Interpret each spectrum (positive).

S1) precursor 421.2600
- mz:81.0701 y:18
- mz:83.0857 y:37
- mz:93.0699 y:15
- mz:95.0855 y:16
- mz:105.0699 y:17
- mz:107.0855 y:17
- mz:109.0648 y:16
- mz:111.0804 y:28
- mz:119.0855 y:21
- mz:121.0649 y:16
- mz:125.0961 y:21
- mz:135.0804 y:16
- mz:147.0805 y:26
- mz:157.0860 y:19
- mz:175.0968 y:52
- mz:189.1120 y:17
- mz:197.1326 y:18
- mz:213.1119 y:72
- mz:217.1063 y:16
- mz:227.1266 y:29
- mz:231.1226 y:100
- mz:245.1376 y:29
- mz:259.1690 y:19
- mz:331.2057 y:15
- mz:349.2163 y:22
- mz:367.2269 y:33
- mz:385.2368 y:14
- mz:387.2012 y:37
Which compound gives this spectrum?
Tentative formulas, best first: C24H37O6+, score 0.35. Losses from the precursor: 3 H2O to 367.2269. By mass alone: 119.0855 C9H11+, 107.0855 C8H11+, 105.0699 C8H9+, 95.0855 C7H11+, 93.0699 C7H9+, 83.0857 C6H11+, 81.0701 C6H9+. It comes off at 2.7 min.

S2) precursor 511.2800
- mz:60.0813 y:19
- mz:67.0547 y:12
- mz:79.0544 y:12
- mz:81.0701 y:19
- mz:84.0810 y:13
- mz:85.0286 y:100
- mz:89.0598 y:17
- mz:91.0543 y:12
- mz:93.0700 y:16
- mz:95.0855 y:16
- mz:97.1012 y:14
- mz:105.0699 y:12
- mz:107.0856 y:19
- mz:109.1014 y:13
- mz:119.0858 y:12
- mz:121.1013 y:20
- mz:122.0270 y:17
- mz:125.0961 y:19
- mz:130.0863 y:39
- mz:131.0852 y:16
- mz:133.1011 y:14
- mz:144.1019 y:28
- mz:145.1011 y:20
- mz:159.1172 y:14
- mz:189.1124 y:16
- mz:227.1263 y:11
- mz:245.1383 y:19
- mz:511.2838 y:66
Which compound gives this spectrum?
Tentative formulas, best first: C29H39N2O6+, score 0.18. By mass alone: 159.1172 C12H15+, 145.1011 C11H13+, 133.1011 C10H13+, 131.0852 C10H11+, 121.1013 C9H13+, 119.0858 C9H11+, 109.1014 C8H13+, 107.0856 C8H11+, 105.0699 C8H9+, 97.1012 C7H13+, 95.0855 C7H11+, 93.0700 C7H9+, 91.0543 C7H7+, 89.0598 C4H9O2+, 85.0286 C4H5O2+, 84.0810 C5H10N+, 81.0701 C6H9+, 79.0544 C6H7+, 67.0547 C5H7+, 60.0813 C3H10N+. Often a marker: 89.0598 (polyethylene glycol unit), 85.0286 (the acylcarnitine marker); isomers are possible. It comes off at 2.8 min.

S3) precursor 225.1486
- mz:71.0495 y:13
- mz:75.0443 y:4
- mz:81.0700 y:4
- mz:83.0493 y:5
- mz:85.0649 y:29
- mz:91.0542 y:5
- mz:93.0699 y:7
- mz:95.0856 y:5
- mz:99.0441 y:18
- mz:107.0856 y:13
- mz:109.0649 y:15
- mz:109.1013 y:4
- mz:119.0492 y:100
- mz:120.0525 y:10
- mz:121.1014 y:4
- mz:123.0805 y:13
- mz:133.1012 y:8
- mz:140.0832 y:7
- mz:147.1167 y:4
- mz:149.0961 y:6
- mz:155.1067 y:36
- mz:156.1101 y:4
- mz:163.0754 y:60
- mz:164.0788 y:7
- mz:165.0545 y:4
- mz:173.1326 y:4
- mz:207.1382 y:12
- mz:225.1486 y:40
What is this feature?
C13H21O3+; most likely C13H20O3 as [M+H]+. No structure assigned. Estimated probability 0.70. It comes off at 2.8 min.
Peak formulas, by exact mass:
71.0495 C4H7O+
75.0443 C3H7O2+
81.0700 C6H9+
83.0493 C5H7O+
85.0649 C5H9O+
91.0542 C7H7+
93.0699 C7H9+
95.0856 C7H11+
99.0441 C5H7O2+
107.0856 C8H11+
109.0649 C7H9O+
119.0492 C8H7O+
121.1014 C9H13+
123.0805 C8H11O+
133.1012 C10H13+
147.1167 C11H15+
149.0961 C10H13O+
155.1067 C9H15O2+
163.0754 C10H11O2+
207.1382 C13H19O2+
225.1486 C13H21O3+ precursor

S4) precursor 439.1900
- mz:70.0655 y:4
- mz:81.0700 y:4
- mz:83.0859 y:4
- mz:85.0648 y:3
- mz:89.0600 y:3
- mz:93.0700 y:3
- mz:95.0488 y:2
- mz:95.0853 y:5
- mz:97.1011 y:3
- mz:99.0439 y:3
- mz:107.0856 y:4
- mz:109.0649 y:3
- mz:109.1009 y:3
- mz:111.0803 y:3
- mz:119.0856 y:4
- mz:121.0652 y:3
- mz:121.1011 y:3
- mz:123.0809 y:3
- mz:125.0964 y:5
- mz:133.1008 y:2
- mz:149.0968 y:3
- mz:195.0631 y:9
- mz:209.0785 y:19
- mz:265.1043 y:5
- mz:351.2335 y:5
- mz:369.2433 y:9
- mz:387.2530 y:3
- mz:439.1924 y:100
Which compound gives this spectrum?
By mass alone: 149.0968 C10H13O+, 133.1008 C10H13+, 125.0964 C8H13O+, 123.0809 C8H11O+, 121.1011 C9H13+, 121.0652 C8H9O+, 119.0856 C9H11+, 109.1009 C8H13+, 107.0856 C8H11+, 97.1011 C7H13+, 95.0853 C7H11+, 93.0700 C7H9+, 89.0600 C4H9O2+, 83.0859 C6H11+, 81.0700 C6H9+, 70.0655 C4H8N+. Often a marker: 70.0655 (proline immonium); isomers are possible. It comes off at 2.8 min.

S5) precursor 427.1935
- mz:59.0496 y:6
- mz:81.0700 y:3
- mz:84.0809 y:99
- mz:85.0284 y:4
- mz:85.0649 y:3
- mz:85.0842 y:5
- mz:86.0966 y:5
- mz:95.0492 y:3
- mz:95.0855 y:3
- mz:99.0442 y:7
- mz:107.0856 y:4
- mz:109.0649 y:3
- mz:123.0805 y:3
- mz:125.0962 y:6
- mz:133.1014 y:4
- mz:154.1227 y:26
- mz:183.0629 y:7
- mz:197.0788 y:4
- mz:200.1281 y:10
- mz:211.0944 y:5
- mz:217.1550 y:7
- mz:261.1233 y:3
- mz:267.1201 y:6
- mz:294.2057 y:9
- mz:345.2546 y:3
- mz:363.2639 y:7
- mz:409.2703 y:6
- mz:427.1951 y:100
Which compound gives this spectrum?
By mass alone: 86.0966 C5H12N+, 84.0809 C5H10N+, 59.0496 C3H7O+. Often a marker: 84.0809 (lysine or pipecolate immonium); isomers are possible. It comes off at 2.8 min.

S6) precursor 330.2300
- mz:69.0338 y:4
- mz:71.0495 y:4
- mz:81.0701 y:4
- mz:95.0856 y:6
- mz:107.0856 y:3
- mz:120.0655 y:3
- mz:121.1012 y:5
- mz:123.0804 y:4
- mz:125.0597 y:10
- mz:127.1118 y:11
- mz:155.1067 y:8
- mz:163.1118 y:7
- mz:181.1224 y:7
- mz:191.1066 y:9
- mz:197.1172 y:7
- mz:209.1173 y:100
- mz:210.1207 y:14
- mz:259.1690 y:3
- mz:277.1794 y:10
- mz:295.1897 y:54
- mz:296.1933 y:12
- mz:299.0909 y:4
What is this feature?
C17H32NO5+; most likely C17H28O5 as [M+NH4]+. No structure assigned. Much of the strong signal is not assigned to this ion. It comes off at 2.8 min.

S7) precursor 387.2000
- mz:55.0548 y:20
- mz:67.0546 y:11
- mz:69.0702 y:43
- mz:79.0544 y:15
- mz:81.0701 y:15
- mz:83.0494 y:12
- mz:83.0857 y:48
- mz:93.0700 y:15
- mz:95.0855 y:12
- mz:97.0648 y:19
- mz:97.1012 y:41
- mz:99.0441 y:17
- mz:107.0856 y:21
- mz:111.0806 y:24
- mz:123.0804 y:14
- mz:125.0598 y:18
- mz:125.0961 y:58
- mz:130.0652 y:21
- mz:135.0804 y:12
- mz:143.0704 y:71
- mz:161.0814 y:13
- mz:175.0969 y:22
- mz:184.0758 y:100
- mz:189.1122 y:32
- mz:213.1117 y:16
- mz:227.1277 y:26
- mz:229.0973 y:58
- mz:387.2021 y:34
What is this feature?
By mass alone: 130.0652 C9H8N+, 107.0856 C8H11+, 97.1012 C7H13+, 95.0855 C7H11+, 93.0700 C7H9+, 83.0857 C6H11+, 83.0494 C5H7O+, 81.0701 C6H9+, 79.0544 C6H7+, 69.0702 C5H9+, 67.0546 C5H7+, 55.0548 C4H7+. Often a marker: 130.0652 (indole methylene); isomers are possible. It comes off at 2.8 min.

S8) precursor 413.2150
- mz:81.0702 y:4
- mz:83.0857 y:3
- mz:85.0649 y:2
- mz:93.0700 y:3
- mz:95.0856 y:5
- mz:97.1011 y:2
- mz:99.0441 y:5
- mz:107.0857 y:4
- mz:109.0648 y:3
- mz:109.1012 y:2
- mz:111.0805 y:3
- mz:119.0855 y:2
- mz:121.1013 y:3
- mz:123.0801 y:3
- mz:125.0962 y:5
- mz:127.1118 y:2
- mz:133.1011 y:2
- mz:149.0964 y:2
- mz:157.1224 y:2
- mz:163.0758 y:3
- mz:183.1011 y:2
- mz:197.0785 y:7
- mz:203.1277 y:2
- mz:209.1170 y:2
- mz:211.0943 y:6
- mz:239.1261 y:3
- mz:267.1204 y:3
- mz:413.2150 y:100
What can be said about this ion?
C19H34NaO8+; most likely C19H34O8 as [M+Na]+. No structure assigned. This scan alone may not settle the call. Estimated probability 0.77. It comes off at 2.8 min.
Peak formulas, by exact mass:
81.0702 C6H9+
83.0857 C6H11+
85.0649 C5H9O+
93.0700 C7H9+
95.0856 C7H11+
97.1011 C7H13+
99.0441 C5H7O2+
107.0857 C8H11+
109.0648 C7H9O+
109.1012 C8H13+
111.0805 C7H11O+
119.0855 C9H11+
121.1013 C9H13+
123.0801 C8H11O+
125.0962 C8H13O+
127.1118 C8H15O+
133.1011 C10H13+
149.0964 C10H13O+
157.1224 C9H17O2+
163.0758 C10H11O2+
183.1011 C10H15O3+
197.0785 C8H14NaO4+
203.1277 C10H19O4+
209.1170 C12H17O3+
211.0943 C9H16NaO4+
239.1261 C11H20NaO4+
267.1204 C12H20NaO5+
413.2150 C19H34NaO8+ precursor

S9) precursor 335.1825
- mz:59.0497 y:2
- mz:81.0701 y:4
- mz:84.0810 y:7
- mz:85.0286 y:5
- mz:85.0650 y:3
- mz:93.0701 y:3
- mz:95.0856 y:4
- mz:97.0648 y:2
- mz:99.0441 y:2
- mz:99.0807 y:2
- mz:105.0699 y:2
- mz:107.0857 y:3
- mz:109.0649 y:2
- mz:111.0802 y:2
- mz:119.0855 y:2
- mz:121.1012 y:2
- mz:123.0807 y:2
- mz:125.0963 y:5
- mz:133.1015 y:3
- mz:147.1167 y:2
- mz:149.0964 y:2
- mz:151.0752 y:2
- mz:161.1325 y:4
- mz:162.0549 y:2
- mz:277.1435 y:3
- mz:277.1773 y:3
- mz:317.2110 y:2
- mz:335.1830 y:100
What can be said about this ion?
Tentative formulas, best first: C14H27N2O7+, score 0.16; C15H31N2O2S2+, score 0.09. By mass alone: 161.1325 C12H17+, 149.0964 C10H13O+, 147.1167 C11H15+, 133.1015 C10H13+, 121.1012 C9H13+, 119.0855 C9H11+, 107.0857 C8H11+, 105.0699 C8H9+, 95.0856 C7H11+, 93.0701 C7H9+, 85.0650 C5H9O+, 85.0286 C4H5O2+, 84.0810 C5H10N+, 81.0701 C6H9+, 59.0497 C3H7O+. Often a marker: 84.0810 (lysine or pipecolate immonium); isomers are possible. It comes off at 2.8 min.

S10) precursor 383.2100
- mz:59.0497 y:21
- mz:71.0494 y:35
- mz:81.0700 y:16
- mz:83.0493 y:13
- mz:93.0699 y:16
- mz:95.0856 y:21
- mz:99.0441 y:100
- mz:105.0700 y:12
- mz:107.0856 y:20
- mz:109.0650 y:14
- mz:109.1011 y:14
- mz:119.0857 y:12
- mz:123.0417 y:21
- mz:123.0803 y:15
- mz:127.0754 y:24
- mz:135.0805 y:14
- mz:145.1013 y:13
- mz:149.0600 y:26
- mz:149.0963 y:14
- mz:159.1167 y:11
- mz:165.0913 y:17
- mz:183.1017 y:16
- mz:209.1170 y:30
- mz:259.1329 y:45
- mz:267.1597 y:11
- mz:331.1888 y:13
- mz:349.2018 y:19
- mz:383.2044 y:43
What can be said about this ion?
By mass alone: 159.1167 C12H15+, 145.1013 C11H13+, 119.0857 C9H11+, 109.1011 C8H13+, 107.0856 C8H11+, 105.0700 C8H9+, 95.0856 C7H11+, 93.0699 C7H9+, 81.0700 C6H9+, 71.0494 C4H7O+, 59.0497 C3H7O+. It comes off at 2.8 min.

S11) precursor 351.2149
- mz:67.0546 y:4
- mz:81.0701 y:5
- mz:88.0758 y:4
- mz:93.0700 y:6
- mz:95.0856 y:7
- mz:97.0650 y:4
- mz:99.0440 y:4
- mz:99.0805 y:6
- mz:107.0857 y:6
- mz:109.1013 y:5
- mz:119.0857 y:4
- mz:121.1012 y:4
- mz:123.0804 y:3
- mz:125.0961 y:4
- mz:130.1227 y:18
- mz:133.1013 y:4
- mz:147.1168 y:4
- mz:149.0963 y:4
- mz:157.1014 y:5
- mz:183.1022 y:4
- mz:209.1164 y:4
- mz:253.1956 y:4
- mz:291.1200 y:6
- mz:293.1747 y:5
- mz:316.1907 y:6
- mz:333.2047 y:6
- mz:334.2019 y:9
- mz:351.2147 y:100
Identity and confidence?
Tentative composition C20H31O5+. This scan alone may not settle the call. Estimated probability 0.84. It comes off at 2.8 min.
Peak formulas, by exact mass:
67.0546 C5H7+
81.0701 C6H9+
93.0700 C7H9+
95.0856 C7H11+
97.0650 C6H9O+
99.0440 C5H7O2+
99.0805 C6H11O+
107.0857 C8H11+
109.1013 C8H13+
119.0857 C9H11+
121.1012 C9H13+
123.0804 C8H11O+
125.0961 C8H13O+
133.1013 C10H13+
147.1168 C11H15+
149.0963 C10H13O+
157.1014 C12H13+
183.1022 C10H15O3+
209.1164 C12H17O3+
253.1956 C19H25+
293.1747 C17H25O4+
333.2047 C20H29O4+
351.2147 C20H31O5+ precursor

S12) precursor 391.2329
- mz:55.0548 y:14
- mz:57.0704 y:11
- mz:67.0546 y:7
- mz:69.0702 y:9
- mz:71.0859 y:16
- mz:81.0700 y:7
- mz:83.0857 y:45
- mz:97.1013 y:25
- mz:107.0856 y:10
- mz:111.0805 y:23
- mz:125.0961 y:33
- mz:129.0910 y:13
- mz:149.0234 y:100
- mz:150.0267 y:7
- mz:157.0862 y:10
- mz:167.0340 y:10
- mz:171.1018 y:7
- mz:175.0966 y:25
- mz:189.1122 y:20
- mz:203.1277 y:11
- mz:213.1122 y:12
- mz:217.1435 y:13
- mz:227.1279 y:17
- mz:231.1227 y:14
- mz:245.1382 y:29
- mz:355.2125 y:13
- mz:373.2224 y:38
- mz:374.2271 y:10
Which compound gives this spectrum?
Tentative composition C19H35O8+. It comes off at 2.8 min.
Peak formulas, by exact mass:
55.0548 C4H7+
57.0704 C4H9+
67.0546 C5H7+
69.0702 C5H9+
71.0859 C5H11+
81.0700 C6H9+
83.0857 C6H11+
97.1013 C7H13+
107.0856 C8H11+
111.0805 C7H11O+
125.0961 C8H13O+
129.0910 C7H13O2+
149.0234 C8H5O3+
157.0862 C8H13O3+
167.0340 C8H7O4+
171.1018 C9H15O3+
175.0966 C8H15O4+
189.1122 C9H17O4+
203.1277 C10H19O4+
213.1122 C11H17O4+
217.1435 C11H21O4+
227.1279 C12H19O4+
231.1227 C11H19O5+
245.1382 C12H21O5+
355.2125 C19H31O6+
373.2224 C19H33O7+

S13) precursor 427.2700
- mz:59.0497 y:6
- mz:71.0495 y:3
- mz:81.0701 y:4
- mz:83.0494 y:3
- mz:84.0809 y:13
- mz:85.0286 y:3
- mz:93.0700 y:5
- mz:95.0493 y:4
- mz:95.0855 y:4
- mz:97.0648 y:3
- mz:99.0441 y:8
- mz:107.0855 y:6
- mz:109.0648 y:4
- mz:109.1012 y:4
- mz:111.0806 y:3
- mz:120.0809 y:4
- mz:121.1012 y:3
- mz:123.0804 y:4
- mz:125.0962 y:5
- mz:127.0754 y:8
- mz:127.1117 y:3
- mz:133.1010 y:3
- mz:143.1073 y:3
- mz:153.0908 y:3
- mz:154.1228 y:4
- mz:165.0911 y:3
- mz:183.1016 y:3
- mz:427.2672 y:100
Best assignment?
Tentative formulas, best first: C24H35N4O3+, score 0.11. By mass alone: 143.1073 C8H15O2+, 133.1010 C10H13+, 121.1012 C9H13+, 120.0809 C8H10N+, 109.1012 C8H13+, 107.0855 C8H11+, 95.0855 C7H11+, 93.0700 C7H9+, 85.0286 C4H5O2+, 84.0809 C5H10N+, 81.0701 C6H9+, 71.0495 C4H7O+, 59.0497 C3H7O+. Often a marker: 120.0809 (phenylalanine immonium), 84.0809 (lysine or pipecolate immonium); isomers are possible. It comes off at 2.8 min.

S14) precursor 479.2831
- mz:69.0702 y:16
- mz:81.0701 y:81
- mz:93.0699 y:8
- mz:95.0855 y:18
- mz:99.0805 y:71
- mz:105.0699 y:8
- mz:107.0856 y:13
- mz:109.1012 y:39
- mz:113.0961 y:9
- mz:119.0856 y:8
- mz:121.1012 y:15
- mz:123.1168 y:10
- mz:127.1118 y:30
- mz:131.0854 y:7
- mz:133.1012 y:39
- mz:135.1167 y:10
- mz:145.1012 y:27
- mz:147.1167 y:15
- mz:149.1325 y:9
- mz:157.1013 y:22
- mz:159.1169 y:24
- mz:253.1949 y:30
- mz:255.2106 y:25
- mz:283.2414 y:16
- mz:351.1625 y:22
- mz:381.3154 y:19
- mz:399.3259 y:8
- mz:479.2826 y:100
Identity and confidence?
Tentative composition C27H43O5S+. Estimated probability 0.56. It comes off at 2.8 min.
Peak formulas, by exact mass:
69.0702 C5H9+
81.0701 C6H9+
93.0699 C7H9+
95.0855 C7H11+
99.0805 C6H11O+
105.0699 C8H9+
107.0856 C8H11+
109.1012 C8H13+
113.0961 C7H13O+
119.0856 C9H11+
121.1012 C9H13+
123.1168 C9H15+
127.1118 C8H15O+
131.0854 C10H11+
133.1012 C10H13+
135.1167 C10H15+
145.1012 C11H13+
147.1167 C11H15+
149.1325 C11H17+
157.1013 C12H13+
159.1169 C12H15+
253.1949 C19H25+
255.2106 C19H27+
283.2414 C21H31+
351.1625 C19H27O4S+
381.3154 C27H41O+
399.3259 C27H43O2+
479.2826 C27H43O5S+ precursor

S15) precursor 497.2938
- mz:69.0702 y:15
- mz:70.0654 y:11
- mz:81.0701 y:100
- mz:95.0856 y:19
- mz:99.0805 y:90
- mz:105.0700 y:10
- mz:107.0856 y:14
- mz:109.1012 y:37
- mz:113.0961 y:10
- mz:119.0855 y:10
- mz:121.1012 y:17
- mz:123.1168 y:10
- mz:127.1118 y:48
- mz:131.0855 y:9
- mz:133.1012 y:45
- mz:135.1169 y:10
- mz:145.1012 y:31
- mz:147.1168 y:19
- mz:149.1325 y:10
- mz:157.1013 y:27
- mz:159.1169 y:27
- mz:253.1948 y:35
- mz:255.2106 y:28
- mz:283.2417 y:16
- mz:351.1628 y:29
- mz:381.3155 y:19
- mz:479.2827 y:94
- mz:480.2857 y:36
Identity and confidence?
Tentative formulas, best first: C28H41N4O2S+, score 0.08. Losses from the precursor: H2O to 479.2827. By mass alone: 159.1169 C12H15+, 157.1013 C12H13+, 149.1325 C11H17+, 147.1168 C11H15+, 145.1012 C11H13+, 135.1169 C10H15+, 133.1012 C10H13+, 131.0855 C10H11+, 123.1168 C9H15+, 121.1012 C9H13+, 119.0855 C9H11+, 109.1012 C8H13+, 107.0856 C8H11+, 105.0700 C8H9+, 95.0856 C7H11+, 81.0701 C6H9+, 70.0654 C4H8N+, 69.0702 C5H9+. It comes off at 2.8 min.

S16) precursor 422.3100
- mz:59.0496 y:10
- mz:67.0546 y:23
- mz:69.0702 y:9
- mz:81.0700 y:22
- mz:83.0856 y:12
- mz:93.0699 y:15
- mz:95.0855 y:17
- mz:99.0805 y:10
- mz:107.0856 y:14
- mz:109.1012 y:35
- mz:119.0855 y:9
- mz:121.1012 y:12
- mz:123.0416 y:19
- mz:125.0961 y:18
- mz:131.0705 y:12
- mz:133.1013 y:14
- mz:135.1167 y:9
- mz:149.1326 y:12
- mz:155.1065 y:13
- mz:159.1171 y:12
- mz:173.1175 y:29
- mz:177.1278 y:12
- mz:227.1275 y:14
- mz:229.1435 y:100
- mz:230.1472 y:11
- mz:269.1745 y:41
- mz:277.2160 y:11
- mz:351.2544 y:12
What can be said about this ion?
Tentative composition C21H44NO7+. This ion alone may not settle the call. Estimated probability 0.61. It comes off at 2.9 min.
Peak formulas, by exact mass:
59.0496 C3H7O+
67.0546 C5H7+
69.0702 C5H9+
81.0700 C6H9+
83.0856 C6H11+
93.0699 C7H9+
95.0855 C7H11+
99.0805 C6H11O+
107.0856 C8H11+
109.1012 C8H13+
119.0855 C9H11+
121.1012 C9H13+
125.0961 C8H13O+
131.0705 C6H11O3+
133.1013 C10H13+
135.1167 C10H15+
149.1326 C11H17+
155.1065 C9H15O2+
159.1171 C12H15+
173.1175 C9H17O3+
177.1278 C12H17O+
227.1275 C12H19O4+
229.1435 C12H21O4+
277.2160 C18H29O2+
351.2544 C21H35O4+

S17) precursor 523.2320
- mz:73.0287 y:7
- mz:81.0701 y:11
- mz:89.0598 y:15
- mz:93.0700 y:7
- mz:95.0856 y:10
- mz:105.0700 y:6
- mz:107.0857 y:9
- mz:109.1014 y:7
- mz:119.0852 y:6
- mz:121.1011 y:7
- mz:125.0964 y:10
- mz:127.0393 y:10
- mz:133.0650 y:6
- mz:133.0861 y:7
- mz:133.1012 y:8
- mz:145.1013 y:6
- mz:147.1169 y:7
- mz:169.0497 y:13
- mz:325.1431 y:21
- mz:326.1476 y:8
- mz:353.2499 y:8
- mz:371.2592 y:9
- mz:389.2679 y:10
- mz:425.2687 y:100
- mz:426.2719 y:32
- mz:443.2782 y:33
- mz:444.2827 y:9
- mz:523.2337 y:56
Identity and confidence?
By mass alone: 147.1169 C11H15+, 145.1013 C11H13+, 133.1012 C10H13+, 127.0393 C6H7O3+, 125.0964 C8H13O+, 121.1011 C9H13+, 119.0852 C9H11+, 109.1014 C8H13+, 107.0857 C8H11+, 105.0700 C8H9+, 95.0856 C7H11+, 93.0700 C7H9+, 89.0598 C4H9O2+, 81.0701 C6H9+, 73.0287 C3H5O2+. Often a marker: 89.0598 (polyethylene glycol unit); isomers are possible. It comes off at 2.9 min.

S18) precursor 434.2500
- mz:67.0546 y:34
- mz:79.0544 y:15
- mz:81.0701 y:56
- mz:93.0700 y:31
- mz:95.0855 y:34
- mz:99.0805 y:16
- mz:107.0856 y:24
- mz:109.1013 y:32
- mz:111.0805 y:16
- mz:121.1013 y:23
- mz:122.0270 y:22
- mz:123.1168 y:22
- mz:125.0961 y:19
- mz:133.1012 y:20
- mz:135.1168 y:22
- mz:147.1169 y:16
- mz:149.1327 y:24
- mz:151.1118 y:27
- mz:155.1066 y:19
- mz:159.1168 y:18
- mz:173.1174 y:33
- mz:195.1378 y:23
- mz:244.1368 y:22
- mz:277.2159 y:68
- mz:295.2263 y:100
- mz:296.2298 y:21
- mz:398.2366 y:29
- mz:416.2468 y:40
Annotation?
By mass alone: 159.1168 C12H15+, 149.1327 C11H17+, 147.1169 C11H15+, 135.1168 C10H15+, 133.1012 C10H13+, 123.1168 C9H15+, 121.1013 C9H13+, 109.1013 C8H13+, 107.0856 C8H11+, 95.0855 C7H11+, 93.0700 C7H9+, 81.0701 C6H9+, 79.0544 C6H7+, 67.0546 C5H7+. It comes off at 2.9 min.

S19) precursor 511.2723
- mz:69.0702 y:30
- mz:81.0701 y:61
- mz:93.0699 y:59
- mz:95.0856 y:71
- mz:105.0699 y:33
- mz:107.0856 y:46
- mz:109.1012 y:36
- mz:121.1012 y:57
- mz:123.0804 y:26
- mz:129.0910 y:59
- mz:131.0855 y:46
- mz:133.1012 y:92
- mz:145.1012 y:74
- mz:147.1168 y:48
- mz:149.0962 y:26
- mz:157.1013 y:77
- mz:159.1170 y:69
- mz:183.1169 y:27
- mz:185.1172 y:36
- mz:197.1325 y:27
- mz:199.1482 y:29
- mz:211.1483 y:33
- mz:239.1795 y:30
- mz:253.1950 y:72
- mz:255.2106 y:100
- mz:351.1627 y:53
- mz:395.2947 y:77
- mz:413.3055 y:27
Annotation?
C27H43O7S+; most likely C27H42O7S as [M+H]+. No structure assigned. Estimated probability 0.86. It comes off at 2.9 min.
Peak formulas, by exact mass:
69.0702 C5H9+
81.0701 C6H9+
93.0699 C7H9+
95.0856 C7H11+
105.0699 C8H9+
107.0856 C8H11+
109.1012 C8H13+
121.1012 C9H13+
123.0804 C8H11O+
129.0910 C7H13O2+
131.0855 C10H11+
133.1012 C10H13+
145.1012 C11H13+
147.1168 C11H15+
149.0962 C10H13O+
157.1013 C12H13+
159.1170 C12H15+
183.1169 C14H15+
185.1172 C10H17O3+
197.1325 C15H17+
199.1482 C15H19+
211.1483 C16H19+
239.1795 C18H23+
253.1950 C19H25+
255.2106 C19H27+
351.1627 C19H27O4S+
413.3055 C27H41O3+

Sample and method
Species: Homo sapiens
Acquired on: Q Exactive
Method: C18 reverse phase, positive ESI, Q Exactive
Extract: ethanol-water (9:1)
Material: feces
Time: day 14
Keywords: SEED, untargeted metabolomics, fecal
